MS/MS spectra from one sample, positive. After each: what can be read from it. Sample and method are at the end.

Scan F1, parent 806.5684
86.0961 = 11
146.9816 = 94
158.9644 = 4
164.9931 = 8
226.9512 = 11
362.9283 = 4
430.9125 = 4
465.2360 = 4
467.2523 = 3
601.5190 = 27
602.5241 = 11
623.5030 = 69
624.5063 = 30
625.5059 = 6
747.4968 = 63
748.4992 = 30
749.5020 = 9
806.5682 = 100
Ion formula probably C44H82NNaO8P+. Class: Glycerophospholipids. RT 12.2 min.
Peaks:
  m/z 86.0961 C5H12N+
  m/z 146.9816 C2H5NaO4P+
  m/z 164.9931 C2H7NaO5P+
  m/z 465.2360 C23H39NaO6P+
  m/z 601.5190 C39H69O4+
  m/z 623.5030 C41H67O4+
  m/z 806.5682 precursor

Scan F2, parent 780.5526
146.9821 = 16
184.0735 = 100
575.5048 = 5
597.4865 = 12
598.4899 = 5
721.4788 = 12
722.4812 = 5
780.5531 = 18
Ion formula probably C42H80NNaO8P+. RT 12.1 min.
Peaks:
  m/z 146.9821 C2H5NaO4P+
  m/z 575.5048 C37H67O4+
  m/z 721.4788 C39H71NaO8P+ (loss of C3H9N)
  m/z 780.5531 precursor

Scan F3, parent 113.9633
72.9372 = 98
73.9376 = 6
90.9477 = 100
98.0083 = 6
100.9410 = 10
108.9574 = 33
Likely inorganic or metal-containing ion. RT 12.4 min.

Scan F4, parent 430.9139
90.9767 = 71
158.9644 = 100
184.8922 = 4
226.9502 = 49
Likely salt cluster ion: C6H6O12Na7+. RT 12.2 min.

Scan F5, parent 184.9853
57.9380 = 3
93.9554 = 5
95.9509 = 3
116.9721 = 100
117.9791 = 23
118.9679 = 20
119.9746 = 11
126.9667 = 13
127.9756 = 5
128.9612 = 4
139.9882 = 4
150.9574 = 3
Likely inorganic or metal-containing ion. RT 10.9 min.

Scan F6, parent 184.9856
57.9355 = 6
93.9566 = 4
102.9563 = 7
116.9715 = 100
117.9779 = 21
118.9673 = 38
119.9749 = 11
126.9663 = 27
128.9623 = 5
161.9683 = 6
Likely inorganic or metal-containing ion. RT 10.4 min.

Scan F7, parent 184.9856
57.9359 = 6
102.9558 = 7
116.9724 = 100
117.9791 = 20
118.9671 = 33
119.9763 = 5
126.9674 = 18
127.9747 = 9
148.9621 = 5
Likely inorganic or metal-containing ion. RT 11.4 min.

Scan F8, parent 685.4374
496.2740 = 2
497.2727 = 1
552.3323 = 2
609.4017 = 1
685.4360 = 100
Likely Tris(2,4-di-tert-butylphenyl)phosphate, CC(C)(C)c1ccc(OP(=O)(Oc2ccc(C(C)(C)C)cc2C(C)(C)C)Oc2ccc(C(C)(C)C)cc2C(C)(C)C)c(C(C)(C)C)c1 (C42H63O4P, [M+Na]+). Class: Organic phosphoric acids and derivatives. This ion alone may not settle the call. RT 11.5 min.
Peaks:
  m/z 496.2740 C30H41O4P+•
  m/z 552.3323 C32H50NaO4P+•
  m/z 685.4360 precursor

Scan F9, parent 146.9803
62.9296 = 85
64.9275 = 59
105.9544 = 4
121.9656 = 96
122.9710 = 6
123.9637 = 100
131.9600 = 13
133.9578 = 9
Likely inorganic or metal-containing ion. RT 12.1 min.

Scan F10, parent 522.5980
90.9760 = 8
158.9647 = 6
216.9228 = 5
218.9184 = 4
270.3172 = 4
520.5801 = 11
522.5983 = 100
Ion formula probably C36H76N+. RT 12.0 min.

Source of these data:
Source given for the study: food metagenome
Acquired on: maXis
Study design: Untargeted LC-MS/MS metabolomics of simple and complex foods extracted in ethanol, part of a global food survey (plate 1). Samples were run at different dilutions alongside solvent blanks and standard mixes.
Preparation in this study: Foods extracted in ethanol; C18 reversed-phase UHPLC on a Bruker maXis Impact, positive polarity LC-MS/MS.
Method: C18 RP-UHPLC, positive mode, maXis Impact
Extract: ethanol
Dose: 10x dilution
Material: food
Study: FOOD Project - Plate 1
